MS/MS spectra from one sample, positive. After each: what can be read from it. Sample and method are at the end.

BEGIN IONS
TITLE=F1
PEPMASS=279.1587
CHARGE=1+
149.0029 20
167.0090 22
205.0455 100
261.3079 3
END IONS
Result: Ion formula C16H23O4+; adduct and structure open. A better scan would help confirm this. Some main peaks are unassigned, so the spectrum may be mixed. It comes off at 35.2 min.

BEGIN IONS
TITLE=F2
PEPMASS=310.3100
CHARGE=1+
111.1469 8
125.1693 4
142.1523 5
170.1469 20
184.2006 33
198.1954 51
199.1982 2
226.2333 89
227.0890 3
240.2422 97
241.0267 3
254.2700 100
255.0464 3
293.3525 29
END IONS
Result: Ion formula probably C20H40NO+. It comes off at 35.3 min.

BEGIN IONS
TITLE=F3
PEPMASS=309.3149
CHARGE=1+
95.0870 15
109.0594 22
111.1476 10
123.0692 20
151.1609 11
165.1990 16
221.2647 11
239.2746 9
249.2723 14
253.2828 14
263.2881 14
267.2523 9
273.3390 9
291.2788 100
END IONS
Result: Ion formula C21H41O+; adduct and structure open. A better scan would help confirm this. It comes off at 35.3 min.

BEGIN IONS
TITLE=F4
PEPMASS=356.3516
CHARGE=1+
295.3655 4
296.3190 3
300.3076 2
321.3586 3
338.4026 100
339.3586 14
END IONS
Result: Ion formula C22H46NO2+; adduct and structure open. A better scan would help confirm this. Some main peaks are unassigned, so the spectrum may be mixed. It comes off at 35.4 min.

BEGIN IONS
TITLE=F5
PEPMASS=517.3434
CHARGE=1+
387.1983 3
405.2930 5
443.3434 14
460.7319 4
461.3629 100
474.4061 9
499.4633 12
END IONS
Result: Precursor loses C2H2O3 to 443.3434. Formula candidates: C31H50O4P+ (score 0.12, explains 54%). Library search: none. It comes off at 35.5 min.

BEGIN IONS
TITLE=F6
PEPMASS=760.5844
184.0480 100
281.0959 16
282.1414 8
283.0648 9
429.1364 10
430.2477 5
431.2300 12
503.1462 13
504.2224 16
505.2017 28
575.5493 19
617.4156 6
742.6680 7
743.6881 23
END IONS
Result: Ion formula probably C42H83NO8P+. Likely class: Glycerophospholipids. It comes off at 35.5 min.
Peaks:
  575.5493 C35H76O3P+
  617.4156 C33H62O8P+

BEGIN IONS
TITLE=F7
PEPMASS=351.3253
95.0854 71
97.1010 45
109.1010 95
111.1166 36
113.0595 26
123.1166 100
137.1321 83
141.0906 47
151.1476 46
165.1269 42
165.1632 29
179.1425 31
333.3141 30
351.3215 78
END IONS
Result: Likely formula C23H42O2 ([M+H]+, ion C23H43O2+). It comes off at 35.5 min.
Peaks:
  95.0854 C7H11+
  97.1010 C7H13+
  109.1010 C8H13+
  111.1166 C8H15+
  113.0595 C6H9O2+
  123.1166 C9H15+
  137.1321 C10H17+
  141.0906 C8H13O2+
  151.1476 C11H19+
  165.1269 C11H17O+
  165.1632 C12H21+
  179.1425 C12H19O+
  333.3141 C23H41O+ (loss of H2O)
  351.3215 C23H43O2+ precursor

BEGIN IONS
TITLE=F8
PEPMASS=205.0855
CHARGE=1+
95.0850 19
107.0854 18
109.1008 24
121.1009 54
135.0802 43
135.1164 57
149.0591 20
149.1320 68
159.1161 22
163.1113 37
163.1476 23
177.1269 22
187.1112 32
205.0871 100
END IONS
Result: Ion formula C12H13O3+; adduct and structure open. It comes off at 35.7 min.

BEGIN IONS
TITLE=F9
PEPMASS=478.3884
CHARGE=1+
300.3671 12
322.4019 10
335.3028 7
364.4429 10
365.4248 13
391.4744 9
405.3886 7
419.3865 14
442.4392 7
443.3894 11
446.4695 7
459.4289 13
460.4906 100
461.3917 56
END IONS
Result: Ion formula probably C29H52NO4+. It comes off at 35.8 min.

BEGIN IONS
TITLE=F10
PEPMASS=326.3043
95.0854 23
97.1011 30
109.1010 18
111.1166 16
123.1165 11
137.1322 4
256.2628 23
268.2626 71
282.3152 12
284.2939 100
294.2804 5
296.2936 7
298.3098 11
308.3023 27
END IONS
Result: Likely formula C20H39NO2 ([M+H]+, ion C20H40NO2+). It comes off at 35.8 min.
Peaks:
  95.0854 C7H11+
  97.1011 C7H13+
  109.1010 C8H13+
  111.1166 C8H15+
  123.1165 C9H15+
  137.1322 C10H17+
  256.2628 C16H34NO+ (loss of C4H6O)
  268.2626 C17H34NO+ (loss of C3H6O)
  282.3152 C19H40N+ (loss of CO2)
  284.2939 C18H38NO+ (loss of C2H2O)
  294.2804 C19H36NO+ (loss of CH4O)
  296.2936 C19H38NO+ (loss of CH2O)
  298.3098 C19H40NO+ (loss of CO)

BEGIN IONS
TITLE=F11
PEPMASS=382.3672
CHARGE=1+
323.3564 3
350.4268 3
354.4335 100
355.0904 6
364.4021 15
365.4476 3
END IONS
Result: Ion formula C24H48NO2+; adduct and structure open. A better scan would help confirm this. Some main peaks are unassigned, so the spectrum may be mixed. It comes off at 35.8 min.

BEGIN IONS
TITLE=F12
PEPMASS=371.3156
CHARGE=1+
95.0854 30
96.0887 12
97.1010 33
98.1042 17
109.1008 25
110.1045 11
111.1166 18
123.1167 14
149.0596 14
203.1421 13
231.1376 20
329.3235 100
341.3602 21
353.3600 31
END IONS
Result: Ion formula probably C22H43O4+. A better scan would help confirm this. It comes off at 35.8 min.

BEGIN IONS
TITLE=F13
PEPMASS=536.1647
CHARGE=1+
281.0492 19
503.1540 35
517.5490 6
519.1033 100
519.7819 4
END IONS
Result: Reads as siloxane background ion. A better scan would help confirm this. It comes off at 35.9 min.

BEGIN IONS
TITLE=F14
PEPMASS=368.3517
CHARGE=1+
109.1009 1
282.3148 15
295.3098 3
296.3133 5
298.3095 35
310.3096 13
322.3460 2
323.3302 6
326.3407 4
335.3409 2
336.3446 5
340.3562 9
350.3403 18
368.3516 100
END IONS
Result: Ion formula probably C23H46NO2+. A better scan would help confirm this. It comes off at 36.0 min.
Peaks:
  282.3148 C19H40N+ (loss of C4H6O2)
  298.3095 C19H40NO+ (loss of C4H6O)
  310.3096 C20H40NO+ (loss of C3H6O)
  322.3460 C22H44N+ (loss of CH2O2)
  323.3302 C22H43O+ (loss of CH3NO)
  326.3407 C21H44NO+ (loss of C2H2O)
  340.3562 C22H46NO+ (loss of CO)
  350.3403 C23H44NO+ (loss of H2O)
  368.3516 C23H46NO2+ precursor

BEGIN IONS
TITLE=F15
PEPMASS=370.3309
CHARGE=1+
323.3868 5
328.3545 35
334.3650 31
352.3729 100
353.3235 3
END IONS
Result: Ion formula probably C22H44NO3+. Some main peaks are unassigned, so the spectrum may be mixed. It comes off at 36.1 min.

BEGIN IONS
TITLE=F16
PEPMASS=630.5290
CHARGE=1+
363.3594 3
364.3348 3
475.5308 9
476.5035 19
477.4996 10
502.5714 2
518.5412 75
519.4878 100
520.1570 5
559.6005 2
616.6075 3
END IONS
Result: Reads as inorganic or metal-containing ion. A better scan would help confirm this. It comes off at 36.1 min.

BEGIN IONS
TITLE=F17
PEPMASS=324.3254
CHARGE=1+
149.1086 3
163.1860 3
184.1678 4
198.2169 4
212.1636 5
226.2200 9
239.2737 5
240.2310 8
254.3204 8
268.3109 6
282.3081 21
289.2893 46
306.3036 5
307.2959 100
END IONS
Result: Ion formula probably C21H42NO+. It comes off at 36.3 min.

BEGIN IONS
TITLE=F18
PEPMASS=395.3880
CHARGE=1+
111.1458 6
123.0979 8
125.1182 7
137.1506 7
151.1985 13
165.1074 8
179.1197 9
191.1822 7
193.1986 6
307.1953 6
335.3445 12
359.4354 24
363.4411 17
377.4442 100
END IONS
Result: Ion formula C26H51O2+; adduct and structure open. A better scan would help confirm this. Some main peaks are unassigned, so the spectrum may be mixed. It comes off at 36.4 min.

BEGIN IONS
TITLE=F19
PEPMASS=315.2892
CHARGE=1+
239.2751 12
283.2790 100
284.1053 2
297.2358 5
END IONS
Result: Ion formula C19H39O3+; adduct and structure open. A better scan would help confirm this. Some main peaks are unassigned, so the spectrum may be mixed. It comes off at 36.4 min.

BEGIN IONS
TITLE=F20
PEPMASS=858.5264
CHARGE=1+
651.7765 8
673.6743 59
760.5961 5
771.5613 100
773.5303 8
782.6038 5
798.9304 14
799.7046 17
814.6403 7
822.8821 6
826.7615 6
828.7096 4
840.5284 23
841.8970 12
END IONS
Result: Ion formula probably C46H78NNaO10P+. A better scan would help confirm this. It comes off at 36.5 min.

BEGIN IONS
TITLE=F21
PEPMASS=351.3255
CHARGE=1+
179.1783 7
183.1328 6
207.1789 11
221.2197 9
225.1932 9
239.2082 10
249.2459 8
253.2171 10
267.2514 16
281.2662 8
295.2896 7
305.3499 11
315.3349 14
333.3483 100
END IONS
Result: Ion formula C23H43O2+; adduct and structure open. A better scan would help confirm this. Some main peaks are unassigned, so the spectrum may be mixed. It comes off at 36.5 min.

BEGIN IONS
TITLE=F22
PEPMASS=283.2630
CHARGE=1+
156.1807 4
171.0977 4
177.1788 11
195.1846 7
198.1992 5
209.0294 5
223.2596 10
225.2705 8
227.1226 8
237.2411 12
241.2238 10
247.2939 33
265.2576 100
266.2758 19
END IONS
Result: Ion formula probably C18H35O2+. It comes off at 36.6 min.

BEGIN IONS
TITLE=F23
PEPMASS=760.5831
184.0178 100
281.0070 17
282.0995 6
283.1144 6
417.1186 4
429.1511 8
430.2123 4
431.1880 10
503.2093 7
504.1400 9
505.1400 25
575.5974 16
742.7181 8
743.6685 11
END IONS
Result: Ion formula probably C42H83NO8P+. Some main peaks are unassigned, so the spectrum may be mixed. It comes off at 36.6 min.

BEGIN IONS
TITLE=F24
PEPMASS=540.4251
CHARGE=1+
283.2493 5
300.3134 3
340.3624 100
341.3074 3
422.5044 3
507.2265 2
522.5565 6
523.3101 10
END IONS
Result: Ion formula C31H58NO6+; adduct and structure open. A better scan would help confirm this. It comes off at 36.7 min.

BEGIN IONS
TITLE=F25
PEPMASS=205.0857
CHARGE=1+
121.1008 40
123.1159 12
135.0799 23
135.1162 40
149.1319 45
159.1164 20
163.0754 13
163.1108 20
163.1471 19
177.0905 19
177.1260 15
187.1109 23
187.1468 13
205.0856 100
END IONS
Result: Ion formula C12H13O3+; adduct and structure open. It comes off at 36.8 min.

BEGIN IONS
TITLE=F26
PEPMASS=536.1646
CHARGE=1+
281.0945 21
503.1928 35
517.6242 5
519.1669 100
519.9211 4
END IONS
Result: Reads as siloxane background ion. A better scan would help confirm this. It comes off at 37.0 min.

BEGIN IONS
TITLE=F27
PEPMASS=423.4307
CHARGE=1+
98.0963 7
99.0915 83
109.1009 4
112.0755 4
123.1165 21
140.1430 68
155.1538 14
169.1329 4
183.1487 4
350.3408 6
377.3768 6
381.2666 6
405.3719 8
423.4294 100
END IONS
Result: Likely formula C27H54N2O ([M+H]+, ion C27H55N2O+). It comes off at 37.1 min.
Possible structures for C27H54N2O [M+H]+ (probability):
  N-(2,2,6,6-tetramethylpiperidin-4-yl)octadecanamide, CCCCCCCCCCCCCCCCCC(=O)NC1CC(C)(C)NC(C)(C)C1: 0.38
  something else: 0.62
Peaks:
  98.0963 C6H12N+
  99.0915 C5H11N2+
  109.1009 C8H13+
  112.0755 C6H10NO+
  123.1165 C9H15+
  140.1430 C9H18N+
  155.1538 C9H19N2+
  169.1329 C9H17N2O+
  183.1487 C10H19N2O+
  350.3408 C23H44NO+ (loss of C4H11N)
  377.3768 C26H49O+ (loss of CH6N2)
  423.4294 C27H55N2O+ precursor

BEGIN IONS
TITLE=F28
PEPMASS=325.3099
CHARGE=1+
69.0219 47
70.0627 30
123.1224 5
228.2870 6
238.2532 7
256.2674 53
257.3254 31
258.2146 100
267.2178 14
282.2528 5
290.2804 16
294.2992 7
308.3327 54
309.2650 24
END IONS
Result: Ion formula probably C21H41O2+. A better scan would help confirm this. Some main peaks are unassigned, so the spectrum may be mixed. It comes off at 37.2 min.

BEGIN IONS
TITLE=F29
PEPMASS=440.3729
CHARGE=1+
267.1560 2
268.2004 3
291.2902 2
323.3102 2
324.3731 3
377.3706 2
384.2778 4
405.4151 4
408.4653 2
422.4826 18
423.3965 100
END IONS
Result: Ion formula probably C26H50NO4+. A better scan would help confirm this. Some main peaks are unassigned, so the spectrum may be mixed. It comes off at 37.2 min.

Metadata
Organism or sample type: Homo sapiens
Acquired on: LTQ Orbitrap Velos
Preparation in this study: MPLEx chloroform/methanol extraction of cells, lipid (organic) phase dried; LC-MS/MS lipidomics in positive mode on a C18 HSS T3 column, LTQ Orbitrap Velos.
Treatment: icMERS-CoV infection
Time: 24 h
Material: primary lung fibroblasts
Method: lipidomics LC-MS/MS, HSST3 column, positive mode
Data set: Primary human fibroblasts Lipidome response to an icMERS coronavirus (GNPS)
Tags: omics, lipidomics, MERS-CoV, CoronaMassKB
